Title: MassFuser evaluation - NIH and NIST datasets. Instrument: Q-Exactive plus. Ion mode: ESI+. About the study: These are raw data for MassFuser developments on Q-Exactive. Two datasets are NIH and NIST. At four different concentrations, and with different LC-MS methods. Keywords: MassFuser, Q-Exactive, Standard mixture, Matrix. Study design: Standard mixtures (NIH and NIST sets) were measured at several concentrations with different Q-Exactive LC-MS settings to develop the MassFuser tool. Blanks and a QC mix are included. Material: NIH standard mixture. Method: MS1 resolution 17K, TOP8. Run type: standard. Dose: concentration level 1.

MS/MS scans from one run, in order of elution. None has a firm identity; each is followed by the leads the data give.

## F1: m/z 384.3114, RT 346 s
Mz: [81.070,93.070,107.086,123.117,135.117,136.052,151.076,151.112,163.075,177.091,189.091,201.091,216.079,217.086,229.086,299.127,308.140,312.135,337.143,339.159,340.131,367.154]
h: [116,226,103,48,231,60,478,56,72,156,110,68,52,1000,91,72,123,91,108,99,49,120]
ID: Ion formula probably C22H42NO4+. This scan alone may not settle the call. (p = 0.85).
Assigned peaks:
m/z 189.091 C12H13O2+ (C10H29NO2 lost)
m/z 177.091 C11H13O2+
m/z 163.075 C10H11O2+
m/z 151.112 C10H15O+
m/z 151.076 C9H11O2+
m/z 135.117 C10H15+
m/z 123.117 C9H15+
m/z 107.086 C8H11+
m/z 93.070 C7H9+
m/z 81.070 C6H9+

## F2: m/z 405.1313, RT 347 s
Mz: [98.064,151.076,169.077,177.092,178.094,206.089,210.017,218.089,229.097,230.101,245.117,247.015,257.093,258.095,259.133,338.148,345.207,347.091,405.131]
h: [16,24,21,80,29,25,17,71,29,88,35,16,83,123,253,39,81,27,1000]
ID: By mass alone: 151.076 C9H11O2+. No formula scored well. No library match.

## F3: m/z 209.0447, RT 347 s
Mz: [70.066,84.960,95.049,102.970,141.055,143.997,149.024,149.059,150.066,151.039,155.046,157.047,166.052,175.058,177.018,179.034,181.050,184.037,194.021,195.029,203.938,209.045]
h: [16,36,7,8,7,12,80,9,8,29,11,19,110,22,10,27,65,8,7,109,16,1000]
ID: Mass differences fit CO to 181.050, CH2O to 179.034, H2S to 175.058, C2H4O2 to 149.024. By mass alone: 155.046 C6H7N2O3+, 95.049 C6H7O+. No formula scored well. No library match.

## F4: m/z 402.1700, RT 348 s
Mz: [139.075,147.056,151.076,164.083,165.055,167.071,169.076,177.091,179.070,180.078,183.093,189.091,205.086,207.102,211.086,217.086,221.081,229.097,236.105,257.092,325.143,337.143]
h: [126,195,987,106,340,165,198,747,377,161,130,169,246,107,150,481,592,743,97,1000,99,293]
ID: By mass alone: 167.071 C9H11O3+. No formula scored well. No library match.

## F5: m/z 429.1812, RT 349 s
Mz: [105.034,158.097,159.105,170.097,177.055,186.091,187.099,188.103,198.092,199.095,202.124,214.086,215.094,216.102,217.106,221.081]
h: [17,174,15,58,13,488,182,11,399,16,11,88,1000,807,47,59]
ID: Possibly a dimer of the ion at 215.094. Formula candidates: C26H25N2O4+, score 0.64. If right, neutral C26H24N2O4, [M+H]+. If C26H25N2O4+: assigned ions: 221.081 C12H13O4+, 216.102 C13H14NO2+, 214.086 C13H12NO2+, 198.092 C13H12NO+, 186.091 C12H12NO+, 170.097 C12H12N+, 158.097 C11H12N+. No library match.

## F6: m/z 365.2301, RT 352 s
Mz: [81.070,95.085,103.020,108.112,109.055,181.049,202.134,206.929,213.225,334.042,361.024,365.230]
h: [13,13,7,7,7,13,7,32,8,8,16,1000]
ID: By mass alone: 95.085 C7H11+, 81.070 C6H9+. No formula scored well. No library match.

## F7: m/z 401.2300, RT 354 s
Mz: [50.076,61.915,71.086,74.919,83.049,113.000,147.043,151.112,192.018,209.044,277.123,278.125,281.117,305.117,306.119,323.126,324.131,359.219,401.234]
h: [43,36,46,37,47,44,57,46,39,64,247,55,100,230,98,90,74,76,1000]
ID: Mass differences fit C2H2O to 359.219. By mass alone: 151.112 C10H15O+, 83.049 C5H7O+, 71.086 C5H11+. No formula scored well. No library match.

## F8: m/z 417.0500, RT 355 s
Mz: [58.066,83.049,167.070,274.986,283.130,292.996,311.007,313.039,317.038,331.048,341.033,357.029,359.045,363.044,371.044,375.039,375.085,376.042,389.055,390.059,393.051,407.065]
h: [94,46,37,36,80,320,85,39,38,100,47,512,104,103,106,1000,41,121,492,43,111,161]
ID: Mass differences fit CO to 389.055, C2H2O to 375.039, CH2O2 to 371.044, C2H4O2 to 357.029. By mass alone: 58.066 C3H8N+. Formula candidates: C11H14N4NaO12+, score 0.38; C17H13N4O7S+, score 0.18. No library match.

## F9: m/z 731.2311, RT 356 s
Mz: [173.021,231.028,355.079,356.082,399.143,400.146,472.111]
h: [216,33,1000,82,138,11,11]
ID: Formula candidates: C32H44O17P+, score 0.31; C34H44KO15+, score 0.08. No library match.

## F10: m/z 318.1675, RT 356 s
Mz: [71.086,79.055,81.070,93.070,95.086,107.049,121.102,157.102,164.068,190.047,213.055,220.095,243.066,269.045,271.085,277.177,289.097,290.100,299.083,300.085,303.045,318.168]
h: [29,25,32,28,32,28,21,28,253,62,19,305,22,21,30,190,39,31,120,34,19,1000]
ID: Ion C16H25NNaO4+, likely [M+Na]+ of C16H25NO4; structure open. (p = 0.86).
Assigned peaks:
m/z 318.168 C16H25NNaO4+ precursor
m/z 220.095 C10H15NNaO3+ (C6H10O lost)
m/z 190.047 C8H9NNaO3+ (C8H16O lost)
m/z 164.068 C7H11NNaO2+ (C9H14O2 lost)
m/z 157.102 C12H13+ (C4H12NNaO4 lost)
m/z 121.102 C9H13+ (C7H12NNaO4 lost)
m/z 107.049 C7H7O+
m/z 95.086 C7H11+
m/z 93.070 C7H9+
m/z 81.070 C6H9+
m/z 79.055 C6H7+
m/z 71.086 C5H11+

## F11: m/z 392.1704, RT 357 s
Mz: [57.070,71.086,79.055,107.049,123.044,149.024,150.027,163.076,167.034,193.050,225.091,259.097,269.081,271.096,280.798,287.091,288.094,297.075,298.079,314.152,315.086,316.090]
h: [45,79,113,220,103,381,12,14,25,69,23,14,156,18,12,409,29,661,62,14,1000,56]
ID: Ion C20H26NO7+, likely [M+NH4]+ of C20H22O7; structure open. (p = 0.83).
Assigned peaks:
m/z 315.086 C17H15O6+ (C3H11NO lost)
m/z 297.075 C17H13O5+ (C3H13NO2 lost)
m/z 287.091 C16H15O5+ (C4H11NO2 lost)
m/z 193.050 C10H9O4+ (C10H17NO3 lost)
m/z 149.024 C8H5O3+
m/z 123.044 C7H7O2+
m/z 107.049 C7H7O+
m/z 79.055 C6H7+
m/z 71.086 C5H11+
m/z 57.070 C4H9+

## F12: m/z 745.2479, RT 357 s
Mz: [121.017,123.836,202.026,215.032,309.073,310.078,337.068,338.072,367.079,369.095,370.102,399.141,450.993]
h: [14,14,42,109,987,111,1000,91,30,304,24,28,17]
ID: Formula candidates: C38H42NaO14+, score 0.09. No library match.

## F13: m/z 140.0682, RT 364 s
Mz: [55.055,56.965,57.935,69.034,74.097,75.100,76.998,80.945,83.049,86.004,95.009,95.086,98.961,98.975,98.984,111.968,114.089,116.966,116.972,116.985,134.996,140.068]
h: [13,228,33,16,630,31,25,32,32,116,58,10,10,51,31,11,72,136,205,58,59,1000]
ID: No formula scored well. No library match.

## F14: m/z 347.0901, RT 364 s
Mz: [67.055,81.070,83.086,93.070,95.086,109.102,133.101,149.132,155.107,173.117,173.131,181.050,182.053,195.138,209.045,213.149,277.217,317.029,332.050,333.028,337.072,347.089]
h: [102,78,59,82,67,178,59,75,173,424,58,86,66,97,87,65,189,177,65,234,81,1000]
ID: Composition C19H16NaO5+; not identified further. This ion alone may not settle the call.

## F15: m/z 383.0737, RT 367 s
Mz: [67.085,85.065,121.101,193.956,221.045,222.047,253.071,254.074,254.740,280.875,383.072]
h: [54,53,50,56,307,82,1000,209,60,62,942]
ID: Ion formula probably C18H16NaO8+. (p = 0.61).
Assigned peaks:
m/z 383.072 C18H16NaO8+ precursor
m/z 253.071 C12H13O6+ (C6H3NaO2 lost)
m/z 221.045 C11H9O5+ (C7H7NaO3 lost)
m/z 85.065 C5H9O+

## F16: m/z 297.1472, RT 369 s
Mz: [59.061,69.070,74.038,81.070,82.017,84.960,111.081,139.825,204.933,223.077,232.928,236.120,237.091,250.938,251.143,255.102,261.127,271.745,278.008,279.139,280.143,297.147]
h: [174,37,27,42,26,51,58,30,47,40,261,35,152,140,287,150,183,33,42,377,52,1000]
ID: Ion C19H21O3+, likely [M+H]+ of C19H20O3; structure open. (p = 0.73).
Assigned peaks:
m/z 297.147 C19H21O3+ precursor
m/z 279.139 C19H19O2+ (H2O lost)
m/z 261.127 C19H17O+ (2 H2O lost)
m/z 255.102 C16H15O3+ (C3H6 lost)
m/z 251.143 C18H19O+ (CH2O2 lost)
m/z 237.091 C16H13O2+ (C3H8O lost)
m/z 111.081 C7H11O+ (C12H10O2 lost)
m/z 81.070 C6H9+
m/z 69.070 C5H9+
Ranked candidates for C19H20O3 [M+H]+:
Cryptotanshinone, CC1COC2=C1C(=O)C(=O)c1c2ccc2c1CCCC2(C)C, p=26%
CC1OCC2=C1C(=O)C(=O)c1c2ccc2c1CCCC2(C)C, p=7%
CC(C)C1=C(O)C(=O)c2c(ccc3c2C=CCC3(C)C)C1=O (in silico), p=3%
CC(C)C1=Cc2ccc3c(c2C(=O)C1=O)C1CCC3(C)CO1 (in silico), p=3%
none of these, p=61%

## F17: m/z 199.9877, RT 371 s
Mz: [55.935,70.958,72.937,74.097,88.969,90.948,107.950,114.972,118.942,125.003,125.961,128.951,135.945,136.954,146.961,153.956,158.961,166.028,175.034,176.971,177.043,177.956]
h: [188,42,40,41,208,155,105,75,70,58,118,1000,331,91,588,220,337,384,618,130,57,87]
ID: Reads as inorganic or metal-containing ion. (p = 0.80)

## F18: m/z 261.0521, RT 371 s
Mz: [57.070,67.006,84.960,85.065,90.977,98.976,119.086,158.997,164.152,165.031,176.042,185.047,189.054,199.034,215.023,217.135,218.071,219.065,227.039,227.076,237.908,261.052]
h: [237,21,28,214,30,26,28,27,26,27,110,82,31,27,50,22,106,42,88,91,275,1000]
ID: Reads as inorganic or metal-containing ion. This scan alone may not settle the call. (p = 0.78)

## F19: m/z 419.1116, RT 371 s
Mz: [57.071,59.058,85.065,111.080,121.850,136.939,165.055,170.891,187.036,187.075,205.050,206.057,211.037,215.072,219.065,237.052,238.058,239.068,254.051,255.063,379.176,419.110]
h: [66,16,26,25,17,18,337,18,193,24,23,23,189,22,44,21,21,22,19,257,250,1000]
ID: [M+Na]+ of C22H20O7; a weak lead is CC=CC1=CC2=CC(=O)C(C)(OC(=O)c3c(C)cc(O)cc3OC)C(=O)C2=CO1 or something close to it. (p = 0.59).
Assigned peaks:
m/z 419.110 C22H20NaO7+ precursor
m/z 255.063 C13H12NaO4+ (C9H8O3 lost)
m/z 239.068 C13H12NaO3+ (C9H8O4 lost)
m/z 237.052 C13H10NaO3+ (C9H10O4 lost)
m/z 219.065 C12H11O4+
m/z 211.037 C11H8NaO3+
m/z 205.050 C11H9O4+
m/z 187.075 C12H11O2+
m/z 187.036 C9H8NaO3+
m/z 165.055 C9H9O3+
m/z 111.080 C7H11O+
m/z 85.065 C5H9O+
m/z 57.071 C4H9+
Ranked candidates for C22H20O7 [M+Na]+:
CC=CC1=CC2=CC(=O)C(C)(OC(=O)c3c(C)cc(O)cc3OC)C(=O)C2=CO1, p=33%
none of these, p=67%

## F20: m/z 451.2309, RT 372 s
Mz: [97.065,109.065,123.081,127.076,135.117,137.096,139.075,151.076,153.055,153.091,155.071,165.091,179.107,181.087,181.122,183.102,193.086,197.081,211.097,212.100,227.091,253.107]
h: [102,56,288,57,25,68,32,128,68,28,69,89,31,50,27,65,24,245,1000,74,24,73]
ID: By mass alone: 165.091 C10H13O2+, 155.071 C8H11O3+, 153.055 C8H9O3+, 137.096 C9H13O+, 127.076 C7H11O2+, 123.081 C8H11O+, 109.065 C7H9O+, 97.065 C6H9O+. Formula candidates: C24H35O8+, score 0.12. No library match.

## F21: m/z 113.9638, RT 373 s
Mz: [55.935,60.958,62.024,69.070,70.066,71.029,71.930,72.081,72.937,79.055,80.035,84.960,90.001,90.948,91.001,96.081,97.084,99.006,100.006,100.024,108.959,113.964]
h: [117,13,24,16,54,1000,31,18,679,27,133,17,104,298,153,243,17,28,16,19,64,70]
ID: No formula scored well. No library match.

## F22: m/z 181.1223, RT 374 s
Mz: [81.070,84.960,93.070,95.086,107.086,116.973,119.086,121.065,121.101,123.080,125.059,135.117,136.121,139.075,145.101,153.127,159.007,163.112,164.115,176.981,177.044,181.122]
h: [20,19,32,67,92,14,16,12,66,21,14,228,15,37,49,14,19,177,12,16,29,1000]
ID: Likely Dihydroactinidiolide, CC1(C)CCCC2(C)OC(=O)C=C12 (C11H16O2, [M+H]+). (p = 0.82).
Assigned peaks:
m/z 181.122 C11H17O2+ precursor
m/z 163.112 C11H15O+ (H2O lost)
m/z 153.127 C10H17O+ (CO lost)
m/z 145.101 C11H13+ (2 H2O lost)
m/z 139.075 C8H11O2+ (C3H6 lost)
m/z 135.117 C10H15+ (CH2O2 lost)
m/z 125.059 C7H9O2+ (C4H8 lost)
m/z 123.080 C8H11O+ (C3H6O lost)
m/z 121.101 C9H13+ (C2H4O2 lost)
m/z 121.065 C8H9O+ (C3H8O lost)
m/z 119.086 C9H11+ (C2H6O2 lost)
m/z 107.086 C8H11+ (C3H6O2 lost)
m/z 95.086 C7H11+ (C4H6O2 lost)
m/z 93.070 C7H9+ (C4H8O2 lost)
m/z 81.070 C6H9+ (C5H8O2 lost)
Ranked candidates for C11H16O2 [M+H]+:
Dihydroactinidiolide, CC1(C)CCCC2(C)OC(=O)C=C12, p=82%
none of these, p=18%
